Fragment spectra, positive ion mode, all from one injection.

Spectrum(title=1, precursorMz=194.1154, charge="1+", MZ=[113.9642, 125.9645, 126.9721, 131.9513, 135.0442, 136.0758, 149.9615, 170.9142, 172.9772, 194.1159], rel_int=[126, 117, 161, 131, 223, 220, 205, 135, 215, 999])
Likely inorganic or metal-containing ion. This scan alone may not settle the call. (p = 0.78). tR 2.5 min.

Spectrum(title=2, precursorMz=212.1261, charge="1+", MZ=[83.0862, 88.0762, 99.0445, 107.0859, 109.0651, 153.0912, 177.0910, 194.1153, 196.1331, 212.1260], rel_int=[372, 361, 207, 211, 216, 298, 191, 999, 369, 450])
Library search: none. Formula: undetermined. Mass differences fit H2O to 194.1153. By mass alone: 88.0762 C4H10NO+, 83.0862 C6H11+. tR 2.5 min.

Spectrum(title=3, precursorMz=432.2806, charge="1+", MZ=[87.0447, 89.0603, 90.0637, 133.0861, 134.0894, 177.1122, 221.1383, 415.2542], rel_int=[67, 999, 40, 661, 43, 135, 28, 81], ann=["C4H7O2+", "C4H9O2+ from *CCOCCO", "", "C6H13O3+ from *CCOCCOCCO", "", "C8H17O4+ from *CCOCCOCCOCCO", "", "C18H39O10+ (loss of NH3)"])
Likely Nonaethylene glycol, OCCOCCOCCOCCOCCOCCOCCOCCOCCO (C18H38O10, [M+NH4]+). Likely class: Organooxygen compounds. (p = 0.88). tR 2.5 min.
Candidates for C18H38O10 [M+NH4]+, with the chance of each: 88% Nonaethylene glycol, OCCOCCOCCOCCOCCOCCOCCOCCOCCO; 12% none of these

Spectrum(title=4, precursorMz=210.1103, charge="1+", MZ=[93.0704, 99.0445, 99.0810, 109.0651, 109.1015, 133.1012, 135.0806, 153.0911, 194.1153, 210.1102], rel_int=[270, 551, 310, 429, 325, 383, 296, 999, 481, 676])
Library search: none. Formula: undetermined. By mass alone: 109.1015 C8H13+, 99.0810 C6H11O+, 99.0445 C5H7O2+. tR 2.5 min.

Spectrum(title=5, precursorMz=233.1860, charge="1+", MZ=[113.9639, 125.0964, 170.1176, 171.1212, 172.1332, 188.1283, 193.9301, 211.9404, 214.1438, 215.1472], rel_int=[161, 162, 999, 116, 240, 118, 545, 237, 156, 119], ann=["", "C8H13O+", "C9H16NO2+ (loss of C2H9NO)", "", "C9H18NO2+ (loss of C2H7NO)", "C9H18NO3+ (loss of C2H7N)", "", "", "", ""])
Tentative composition C11H25N2O3+. Another ion of the same compound would help confirm this. (p = 0.85). tR 2.5 min.

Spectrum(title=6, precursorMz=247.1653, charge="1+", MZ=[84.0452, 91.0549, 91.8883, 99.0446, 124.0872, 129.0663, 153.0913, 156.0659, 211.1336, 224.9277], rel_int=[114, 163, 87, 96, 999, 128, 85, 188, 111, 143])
Tentative composition C11H23N2O4+. This scan alone may not settle the call. tR 2.5 min.

Spectrum(title=7, precursorMz=215.1391, charge="1+", MZ=[56.0503, 67.0550, 69.0706, 109.1016, 119.0858, 137.0962, 154.1227, 155.1260, 172.1332, 173.1366], rel_int=[141, 83, 65, 242, 57, 215, 999, 116, 415, 45], ann=["C3H6N+", "C5H7+", "C5H9+", "C8H13+", "C9H11+ (loss of CH8N2O3)", "C9H13O+ (loss of CH6N2O2)", "C9H16NO+ (loss of CH3NO2)", "", "C9H18NO2+ (loss of HNCO)", ""])
Likely Dethiobiotin, CC1NC(=O)NC1CCCCCC(=O)O (C10H18N2O3, [M+H]+). (p = 0.78). tR 2.5 min.
Candidates for C10H18N2O3 [M+H]+, with the chance of each: 78% Dethiobiotin, CC1NC(=O)NC1CCCCCC(=O)O; 22% none of these

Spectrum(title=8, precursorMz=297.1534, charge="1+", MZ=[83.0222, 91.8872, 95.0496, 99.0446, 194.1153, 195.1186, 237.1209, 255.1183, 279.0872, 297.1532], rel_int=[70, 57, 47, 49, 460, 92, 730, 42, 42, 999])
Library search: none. Ranked ion formulas (unconfirmed): C11H22N4NaO4+, score 0.10. By mass alone: 99.0446 C5H7O2+, 95.0496 C6H7O+. tR 2.5 min.

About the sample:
Sample origin: Homo sapiens
MS platform: Q Exactive
Study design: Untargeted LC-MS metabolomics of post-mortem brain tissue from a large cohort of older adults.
Material: brain tissue
Dataset: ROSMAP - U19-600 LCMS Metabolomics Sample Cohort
